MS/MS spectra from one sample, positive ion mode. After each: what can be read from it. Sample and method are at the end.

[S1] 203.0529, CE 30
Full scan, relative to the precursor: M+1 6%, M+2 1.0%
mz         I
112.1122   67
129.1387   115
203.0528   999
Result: Ion formula probably C6H12NaO6+. This scan alone may not settle the call. tR 7.5 min.

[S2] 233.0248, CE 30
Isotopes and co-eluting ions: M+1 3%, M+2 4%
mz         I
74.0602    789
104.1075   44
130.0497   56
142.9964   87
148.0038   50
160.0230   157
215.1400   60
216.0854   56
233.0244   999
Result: By mass alone: 74.0602 C3H8NO+. tR 7.5 min.

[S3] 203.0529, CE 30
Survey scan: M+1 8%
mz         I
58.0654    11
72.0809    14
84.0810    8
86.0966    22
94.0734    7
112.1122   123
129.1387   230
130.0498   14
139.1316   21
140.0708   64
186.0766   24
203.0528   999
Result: Ion formula probably C6H12NaO6+. This scan alone may not settle the call. tR 7.6 min.

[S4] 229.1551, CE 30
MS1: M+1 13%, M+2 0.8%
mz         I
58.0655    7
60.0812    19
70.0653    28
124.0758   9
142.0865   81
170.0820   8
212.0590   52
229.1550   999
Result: [M]+ of C11H21N2O3; best candidate, uncertain: Tmap, CC(C(=O)N1CCCC1C(=O)[O-])[N+](C)(C)C. tR 7.6 min.
Possible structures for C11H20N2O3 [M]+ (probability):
Tmap, CC(C(=O)N1CCCC1C(=O)[O-])[N+](C)(C)C (0.68)
none of these (0.32)
Assigned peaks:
58.0655 C3H8N+
60.0812 C3H10N+
70.0653 C4H8N+
124.0758 C7H10NO+
142.0865 C7H12NO2+ (C4H9NO lost)
170.0820 C8H12NO3+ (C3H9N lost)
229.1550 precursor

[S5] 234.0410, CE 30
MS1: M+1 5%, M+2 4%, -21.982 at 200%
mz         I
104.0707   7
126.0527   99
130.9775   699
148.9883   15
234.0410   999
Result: Ion formula probably C6H13NNaO5S+. tR 7.6 min.
Possible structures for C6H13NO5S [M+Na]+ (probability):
C[N+](C)(CCS(=O)(=O)O)CC(=O)[O-] (in silico) (0.15)
none of these (0.85)
Assigned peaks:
126.0527 C4H9NNaO2+
130.9775 C2H4NaO3S+
234.0410 precursor

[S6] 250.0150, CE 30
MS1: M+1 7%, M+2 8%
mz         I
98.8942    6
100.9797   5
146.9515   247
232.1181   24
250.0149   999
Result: Reads as inorganic or metal-containing ion. tR 7.6 min.

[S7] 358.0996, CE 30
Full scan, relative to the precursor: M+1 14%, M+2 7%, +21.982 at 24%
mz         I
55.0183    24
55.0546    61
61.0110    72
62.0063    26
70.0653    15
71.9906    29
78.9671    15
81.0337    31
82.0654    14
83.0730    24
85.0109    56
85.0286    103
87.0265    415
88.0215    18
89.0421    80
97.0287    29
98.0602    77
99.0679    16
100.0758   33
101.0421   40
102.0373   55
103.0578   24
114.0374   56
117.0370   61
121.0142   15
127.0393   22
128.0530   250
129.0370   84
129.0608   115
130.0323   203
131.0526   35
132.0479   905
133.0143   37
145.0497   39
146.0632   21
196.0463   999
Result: [M+H]+ of C12H23NO7S2; a weak lead is CS(=O)CCCCC(=NO)SC1OC(CO)C(O)C(O)C1O or something close to it. tR 7.6 min.
Possible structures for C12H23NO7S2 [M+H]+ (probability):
CS(=O)CCCCC(=NO)SC1OC(CO)C(O)C(O)C1O (0.40)
none of these (0.60)
Assigned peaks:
55.0546 C4H7+
61.0110 C2H5S+
85.0109 C4H5S+
85.0286 C4H5O2+
87.0265 C4H7S+
89.0421 C4H9S+
98.0602 C5H8NO+
101.0421 C5H9S+
102.0373 C4H8NS+
114.0374 C5H8NS+
117.0370 C5H9OS+
128.0530 C6H10NS+
129.0370 C6H9OS+
130.0323 C5H8NOS+
132.0479 C5H10NOS+
196.0463 C6H14NO2S2+

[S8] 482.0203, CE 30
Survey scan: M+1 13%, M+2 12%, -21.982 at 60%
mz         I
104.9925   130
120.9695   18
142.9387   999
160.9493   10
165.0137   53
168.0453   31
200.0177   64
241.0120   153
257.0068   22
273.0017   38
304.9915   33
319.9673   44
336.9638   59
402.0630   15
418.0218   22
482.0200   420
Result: No annotation. tR 7.6 min.

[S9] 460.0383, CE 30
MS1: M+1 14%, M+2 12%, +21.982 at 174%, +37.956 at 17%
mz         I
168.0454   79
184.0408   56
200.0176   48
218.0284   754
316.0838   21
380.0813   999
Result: Likely Glucoraphanin, C[S+]([O-])CCCCC(=NOS(=O)(=O)O)SC1OC(CO)C(O)C(O)C1O (C12H23NO10S3, [M+Na]+). Class: Organooxygen compounds. tR 7.6 min.
Possible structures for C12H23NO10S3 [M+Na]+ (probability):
Glucoraphanin, C[S+]([O-])CCCCC(=NOS(=O)(=O)O)SC1OC(CO)C(O)C(O)C1O (0.82)
none of these (0.18)
Assigned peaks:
184.0408 C6H11NNaO2S+
380.0813 C12H23NNaO7S2+ (SO3 lost)

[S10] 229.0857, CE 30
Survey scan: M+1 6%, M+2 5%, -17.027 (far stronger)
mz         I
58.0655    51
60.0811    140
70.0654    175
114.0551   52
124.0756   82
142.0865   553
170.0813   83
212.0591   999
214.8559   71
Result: Neutral losses: NH3 to 212.0591. By mass alone: 124.0756 C7H10NO+, 70.0654 C4H8N+, 60.0811 C3H10N+, 58.0655 C3H8N+. tR 7.6 min.

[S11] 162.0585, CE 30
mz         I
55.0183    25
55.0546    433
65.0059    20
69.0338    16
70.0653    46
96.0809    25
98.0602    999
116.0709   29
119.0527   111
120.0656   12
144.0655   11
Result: C6H12NO2S+; most likely C6H11NO2S as [M+H]+. No structure assigned. The spectrum may be mixed. tR 7.6 min.
Possible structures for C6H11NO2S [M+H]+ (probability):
C[S+]([O-])CCCCN=C=O (in silico) (0.19)
none of these (0.81)
Assigned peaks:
55.0546 C4H7+
70.0653 C4H8N+ (C2H4O2S lost)
98.0602 C5H8NO+ (CH4OS lost)
119.0527 C5H11OS+ (HNCO lost)

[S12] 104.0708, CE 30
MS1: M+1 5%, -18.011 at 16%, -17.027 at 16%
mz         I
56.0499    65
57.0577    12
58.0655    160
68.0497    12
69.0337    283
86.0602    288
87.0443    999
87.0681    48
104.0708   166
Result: Likely gamma-Aminobutyric acid, NCCCC(=O)O (C4H9NO2, [M+H]+). tR 7.6 min.
Possible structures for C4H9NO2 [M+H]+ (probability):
gamma-Aminobutyric acid, NCCCC(=O)O (0.75)
none of these (0.25)
Assigned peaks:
56.0499 C3H6N+ (CH4O2 lost)
58.0655 C3H8N+ (CH2O2 lost)
69.0337 C4H5O+ (H2O + NH3 lost)
86.0602 C4H8NO+ (H2O lost)
87.0443 C4H7O2+ (NH3 lost)
104.0708 precursor

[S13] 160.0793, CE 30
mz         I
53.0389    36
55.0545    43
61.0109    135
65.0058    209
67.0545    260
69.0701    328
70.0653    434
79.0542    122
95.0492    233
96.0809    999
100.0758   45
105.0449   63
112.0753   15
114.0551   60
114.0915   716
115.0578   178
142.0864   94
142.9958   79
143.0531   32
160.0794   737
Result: C7H14NOS+; most likely C7H13NOS as [M+H]+. No structure assigned. The spectrum may be mixed. tR 7.6 min.
Possible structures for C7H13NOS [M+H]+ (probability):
6-methylsulfinylhexanenitrile, C[S+]([O-])CCCCCC#N (0.40)
6-(methylthio)hexanenitrile oxide, CSCCCCCC#[N+][O-] (0.09)
none of these (0.51)
Assigned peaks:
55.0545 C4H7+
61.0109 C2H5S+ (C5H9NO lost)
65.0058 CH5OS+ (C6H9N lost)
67.0545 C5H7+ (C2H7NOS lost)
69.0701 C5H9+ (C2H5NOS lost)
70.0653 C4H8N+ (C3H6OS lost)
79.0542 C6H7+ (CH7NOS lost)
95.0492 C6H7O+ (CH7NS lost)
96.0809 C6H10N+ (CH4OS lost)
100.0758 C5H10NO+ (C2H4S lost)
114.0915 C6H12NO+ (CH2S lost)
115.0578 C6H11S+ (CH3NO lost)
160.0794 precursor

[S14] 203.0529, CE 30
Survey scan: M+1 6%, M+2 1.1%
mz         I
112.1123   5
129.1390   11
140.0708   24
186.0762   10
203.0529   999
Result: Ion formula probably C6H12NaO6+. This scan alone may not settle the call. tR 7.6 min.

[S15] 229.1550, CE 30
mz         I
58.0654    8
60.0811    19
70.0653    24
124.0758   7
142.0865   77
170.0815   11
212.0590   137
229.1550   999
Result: Ion formula probably C11H21N2O3+. The spectrum may be mixed. tR 7.6 min.

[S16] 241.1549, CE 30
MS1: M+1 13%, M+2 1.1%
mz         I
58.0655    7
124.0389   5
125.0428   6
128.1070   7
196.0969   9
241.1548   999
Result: Ion formula probably C12H21N2O3+. tR 7.6 min.
Assigned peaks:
58.0655 C3H8N+
124.0389 C6H6NO2+
128.1070 C7H14NO+
196.0969 C10H14NO3+ (C2H7N lost)
241.1548 precursor

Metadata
Sample origin: Arabidopsis thaliana
Acquired on: Thermo Q Exactive HF hybrid Orbitrap
Material: plant tissue
Method: HILIC amide, positive mode
Dataset: Arabidopsis Nit1 knockout metabolomics
